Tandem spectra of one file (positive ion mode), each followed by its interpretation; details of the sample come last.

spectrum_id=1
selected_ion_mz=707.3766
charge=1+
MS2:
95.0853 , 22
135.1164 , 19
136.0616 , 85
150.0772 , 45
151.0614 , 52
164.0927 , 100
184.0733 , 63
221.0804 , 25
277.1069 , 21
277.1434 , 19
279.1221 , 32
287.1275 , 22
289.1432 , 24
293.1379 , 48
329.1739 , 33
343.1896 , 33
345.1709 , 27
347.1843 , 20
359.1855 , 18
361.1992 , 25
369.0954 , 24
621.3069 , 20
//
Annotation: By mass alone: 164.0927 C7H10N5+, 150.0772 C6H8N5+, 136.0616 C5H6N5+, 135.1164 C10H15+, 95.0853 C7H11+. Possible markers: 136.0616 (protonated adenine). tR 599 s.

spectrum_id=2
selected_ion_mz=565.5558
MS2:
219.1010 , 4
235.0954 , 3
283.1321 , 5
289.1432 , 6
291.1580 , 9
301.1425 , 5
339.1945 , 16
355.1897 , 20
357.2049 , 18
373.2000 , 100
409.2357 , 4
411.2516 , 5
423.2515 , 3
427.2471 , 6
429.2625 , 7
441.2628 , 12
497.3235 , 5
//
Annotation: Ion formula probably C36H71N2O2+. What was isolated is the M+2 isotope of that ion. tR 601 s.

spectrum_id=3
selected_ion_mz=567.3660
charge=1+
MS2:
95.0851 , 26 [C7H11+]
109.1007 , 23 [C8H13+]
135.1165 , 43 [C10H15+]
205.1213 , 19 [C13H17O2+]
219.1011 , 23 [C13H15O3+]
221.0807 , 22 [C12H13O4+]
275.1274 , 28 [C16H19O4+]
277.1429 , 77 [C16H21O4+]
289.1429 , 19 [C17H21O4+]
343.1895 , 21 [C21H27O4+]
355.1897 , 36 [C22H27O4+]
356.1931 , 27
357.1958 , 39
373.2001 , 71 [C22H29O5+ loss of C13H22O]
374.2039 , 100
375.1820 , 71
375.2068 , 82
425.2297 , 25 [C26H33O5+ loss of C9H18O]
443.2380 , 26
481.2900 , 23
499.3009 , 19
549.3541 , 36 [C35H49O5+ loss of H2O]
//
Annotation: Likely formula C35H50O6 ([M+H]+, ion C35H51O6+). (p = 0.76). tR 601 s.

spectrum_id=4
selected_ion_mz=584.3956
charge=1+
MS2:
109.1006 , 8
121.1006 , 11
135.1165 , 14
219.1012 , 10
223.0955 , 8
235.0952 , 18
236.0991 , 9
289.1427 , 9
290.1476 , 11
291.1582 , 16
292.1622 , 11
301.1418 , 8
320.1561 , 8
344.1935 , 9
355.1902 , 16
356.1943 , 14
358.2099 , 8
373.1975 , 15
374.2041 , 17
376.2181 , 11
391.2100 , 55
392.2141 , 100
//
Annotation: By mass alone: 135.1165 C10H15+, 121.1006 C9H13+, 109.1006 C8H13+. tR 601 s.

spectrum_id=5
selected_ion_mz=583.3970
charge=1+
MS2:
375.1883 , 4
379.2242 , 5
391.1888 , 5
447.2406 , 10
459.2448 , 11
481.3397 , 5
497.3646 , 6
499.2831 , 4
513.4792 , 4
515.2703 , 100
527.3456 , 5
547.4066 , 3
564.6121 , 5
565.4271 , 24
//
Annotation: The ion is C36H55O6+. A better scan would help confirm this. Some main peaks are unassigned, so the spectrum may be mixed. tR 603 s.

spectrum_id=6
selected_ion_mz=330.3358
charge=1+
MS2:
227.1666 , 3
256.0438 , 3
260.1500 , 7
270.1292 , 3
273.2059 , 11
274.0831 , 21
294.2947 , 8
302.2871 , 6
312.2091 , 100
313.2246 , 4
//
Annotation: Ion formula probably C20H44NO2+. tR 603 s.

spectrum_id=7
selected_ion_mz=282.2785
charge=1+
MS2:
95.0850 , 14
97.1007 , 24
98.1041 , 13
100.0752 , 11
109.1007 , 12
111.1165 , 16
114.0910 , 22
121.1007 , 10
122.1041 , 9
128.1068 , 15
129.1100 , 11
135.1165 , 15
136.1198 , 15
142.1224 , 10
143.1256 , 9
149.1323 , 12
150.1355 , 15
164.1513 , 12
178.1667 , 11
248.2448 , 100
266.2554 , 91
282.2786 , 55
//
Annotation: The ion is C18H36NO+. Some main peaks are unassigned, so the spectrum may be mixed. tR 604 s.

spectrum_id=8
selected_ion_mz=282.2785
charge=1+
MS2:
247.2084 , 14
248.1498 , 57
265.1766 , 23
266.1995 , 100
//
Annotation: Ion formula probably C18H36NO+. Some main peaks are unassigned, so the spectrum may be mixed. tR 605 s.

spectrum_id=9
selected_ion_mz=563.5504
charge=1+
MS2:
95.0847 , 8 [C7H11+]
97.1008 , 10 [C7H13+]
109.1009 , 12 [C8H13+]
111.1162 , 9 [C8H15+]
121.1009 , 10 [C9H13+]
133.1007 , 15 [C10H13+]
135.1161 , 15 [C10H15+]
149.1327 , 7 [C11H17+]
163.1480 , 7 [C12H19+]
170.1544 , 6 [C10H20NO+]
247.2414 , 33 [C18H31+]
265.2522 , 29 [C18H33O+]
282.2783 , 100 [C18H36NO+]
289.1419 , 9
291.1572 , 15
307.1531 , 11
341.1808 , 6
343.1869 , 12
355.1909 , 10
421.2400 , 6
495.3105 , 11
545.3578 , 10
//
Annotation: Ion formula probably C36H71N2O2+. A better scan would help confirm this. (p = 0.79). tR 605 s.

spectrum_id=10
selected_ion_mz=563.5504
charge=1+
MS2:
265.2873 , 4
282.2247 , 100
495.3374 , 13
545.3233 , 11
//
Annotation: Ion formula probably C36H71N2O2+. A better scan would help confirm this. Some main peaks are unassigned, so the spectrum may be mixed. tR 605 s.

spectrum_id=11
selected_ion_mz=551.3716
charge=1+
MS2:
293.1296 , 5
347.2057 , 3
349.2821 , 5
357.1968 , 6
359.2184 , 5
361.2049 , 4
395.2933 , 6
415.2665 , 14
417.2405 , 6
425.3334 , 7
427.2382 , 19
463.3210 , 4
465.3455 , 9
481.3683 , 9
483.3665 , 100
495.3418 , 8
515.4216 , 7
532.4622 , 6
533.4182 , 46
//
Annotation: Ion formula probably C35H51O5+. A better scan would help confirm this. tR 607 s.

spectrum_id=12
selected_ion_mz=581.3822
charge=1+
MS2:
135.1166 , 100 [C10H15+]
275.1278 , 49 [C16H19O4+]
289.1429 , 60 [C17H21O4+]
291.1587 , 47 [C17H23O4+]
293.1375 , 38 [C16H21O5+]
305.1380 , 47 [C17H21O5+]
307.1535 , 73 [C17H23O5+]
341.1749 , 39 [C21H25O4+]
343.1908 , 38 [C21H27O4+]
355.1909 , 48 [C22H27O4+]
359.1847 , 59 [C21H27O5+]
373.2003 , 48 [C22H29O5+]
377.1956 , 94 [C21H29O6+]
389.1946 , 57 [C22H29O6+ loss of C14H24]
427.2469 , 41 [C26H35O5+ loss of C10H18O]
441.2627 , 39 [C27H37O5+ loss of C9H16O]
497.3256 , 38 [C31H45O5+ loss of C5H8O]
521.2819 , 100
539.2930 , 56
549.2737 , 43
563.3742 , 40 [C36H51O5+ loss of H2O]
581.3823 , 100 [C36H53O6+ precursor]
//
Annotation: Ion formula probably C36H53O6+. (p = 0.88). tR 607 s.

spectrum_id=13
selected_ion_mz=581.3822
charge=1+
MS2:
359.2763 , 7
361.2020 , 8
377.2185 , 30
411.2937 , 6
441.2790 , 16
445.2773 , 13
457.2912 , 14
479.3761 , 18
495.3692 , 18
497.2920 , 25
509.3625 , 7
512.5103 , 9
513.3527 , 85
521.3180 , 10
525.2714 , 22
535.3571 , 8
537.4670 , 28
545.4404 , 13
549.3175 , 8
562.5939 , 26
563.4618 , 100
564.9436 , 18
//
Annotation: Ion formula probably C36H53O6+. A better scan would help confirm this. Some main peaks are unassigned, so the spectrum may be mixed. tR 607 s.

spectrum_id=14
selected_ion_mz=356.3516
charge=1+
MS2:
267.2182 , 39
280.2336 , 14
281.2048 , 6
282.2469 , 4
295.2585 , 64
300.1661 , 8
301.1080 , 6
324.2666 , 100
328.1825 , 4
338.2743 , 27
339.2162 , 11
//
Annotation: Ion formula probably C22H46NO2+. Some main peaks are unassigned, so the spectrum may be mixed. tR 609 s.

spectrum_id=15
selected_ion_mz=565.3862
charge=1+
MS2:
135.1165 , 5 [C10H15+]
219.1017 , 6 [C13H15O3+]
223.0961 , 4 [C12H15O4+]
235.0958 , 12 [C13H15O4+]
271.1319 , 4 [C17H19O3+]
283.1323 , 9 [C18H19O3+]
289.1426 , 17 [C17H21O4+]
291.1586 , 16 [C17H23O4+]
301.1429 , 6 [C18H21O4+]
307.1534 , 31 [C17H23O5+]
339.1944 , 20 [C22H27O3+]
355.1897 , 29 [C22H27O4+]
357.2051 , 26 [C22H29O4+]
361.1989 , 5 [C21H29O5+]
373.2001 , 100 [C22H29O5+ loss of C14H24]
409.2349 , 4 [C26H33O4+ loss of C10H20O]
411.2520 , 9 [C26H35O4+ loss of C10H18O]
423.2516 , 6 [C27H35O4+ loss of C9H18O]
427.2479 , 6 [C26H35O5+ loss of C10H18]
429.2629 , 9 [C26H37O5+ loss of C10H16]
441.2627 , 13 [C27H37O5+ loss of C9H16]
497.3254 , 7 [C31H45O5+ loss of C5H8]
//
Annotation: Ion formula probably C36H53O5+. Class: Prenol lipids. (p = 0.88). tR 610 s.

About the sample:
Source given for the study: soil microbial community
MS platform: LTQ Orbitrap Velos Pro
Material: arid grassland soil
Time: 10 min after wet-up
Treatment: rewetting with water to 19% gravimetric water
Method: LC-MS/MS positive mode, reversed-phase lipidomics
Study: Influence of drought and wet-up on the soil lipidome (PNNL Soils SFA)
Keywords: soil lipidomics, drought, wet-up
Repository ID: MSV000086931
